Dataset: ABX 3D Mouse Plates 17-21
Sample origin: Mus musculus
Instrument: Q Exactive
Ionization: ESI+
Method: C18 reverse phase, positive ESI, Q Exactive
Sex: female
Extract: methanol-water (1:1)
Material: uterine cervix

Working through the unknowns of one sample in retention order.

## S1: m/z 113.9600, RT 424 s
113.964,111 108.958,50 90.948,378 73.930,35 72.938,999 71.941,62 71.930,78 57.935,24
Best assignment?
Reads as inorganic or metal-containing ion.

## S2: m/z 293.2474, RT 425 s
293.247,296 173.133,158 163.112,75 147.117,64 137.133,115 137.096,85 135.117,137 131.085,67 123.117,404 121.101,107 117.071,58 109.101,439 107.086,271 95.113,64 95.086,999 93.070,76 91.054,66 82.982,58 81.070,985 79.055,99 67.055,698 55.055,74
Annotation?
Tentatively the lipid FA 18:3 methyl ester (C19H32O2, [M+H]+).
Peaks: 293.247 precursor | 163.112 C11H15O+ | 147.117 C11H15+ | 137.133 C10H17+ | 137.096 C9H13O+ | 135.117 C10H15+ | 131.085 C10H11+ | 123.117 C9H15+ | 121.101 C9H13+ | 109.101 C8H13+ | 107.086 C8H11+ | 95.086 C7H11+ | 93.070 C7H9+ | 91.054 C7H7+ | 81.070 C6H9+ | 79.055 C6H7+ | 67.055 C5H7+ | 55.055 C4H7+

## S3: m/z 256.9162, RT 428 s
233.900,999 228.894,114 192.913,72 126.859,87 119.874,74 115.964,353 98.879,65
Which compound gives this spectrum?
Reads as inorganic or metal-containing ion.

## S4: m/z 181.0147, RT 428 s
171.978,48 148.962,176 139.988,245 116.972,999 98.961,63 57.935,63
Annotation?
Reads as inorganic or metal-containing ion.

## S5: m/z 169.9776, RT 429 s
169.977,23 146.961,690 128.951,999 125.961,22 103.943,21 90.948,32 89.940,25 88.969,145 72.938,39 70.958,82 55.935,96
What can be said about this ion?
Reads as inorganic or metal-containing ion.

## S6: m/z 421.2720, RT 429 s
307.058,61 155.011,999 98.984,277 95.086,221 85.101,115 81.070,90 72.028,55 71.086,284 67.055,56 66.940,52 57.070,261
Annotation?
Best ion formula, uncertain: C21H42O6P+.
Peaks: 155.011 C3H8O5P+ | 98.984 H4O4P+ | 95.086 C7H11+ | 85.101 C6H13+ | 81.070 C6H9+ | 71.086 C5H11+ | 67.055 C5H7+ | 57.070 C4H9+
Candidates for C21H41O6P [M+H]+, with the chance of each: 0.41 CPA(18:0/0:0), CCCCCCCCCCCCCCCCCC(=O)OCC1COP(=O)(O)O1 | 0.59 none of these

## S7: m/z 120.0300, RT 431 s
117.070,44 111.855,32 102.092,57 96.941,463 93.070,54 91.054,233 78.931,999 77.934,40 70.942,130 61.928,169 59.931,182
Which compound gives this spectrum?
Reads as inorganic or metal-containing ion.

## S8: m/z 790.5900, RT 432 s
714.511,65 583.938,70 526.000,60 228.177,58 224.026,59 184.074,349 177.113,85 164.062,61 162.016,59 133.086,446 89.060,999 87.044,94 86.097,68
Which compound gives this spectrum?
Small ions: 133.086 C6H13O3+, 89.060 C4H9O2+, 87.044 C4H7O2+, 86.097 C5H12N+.
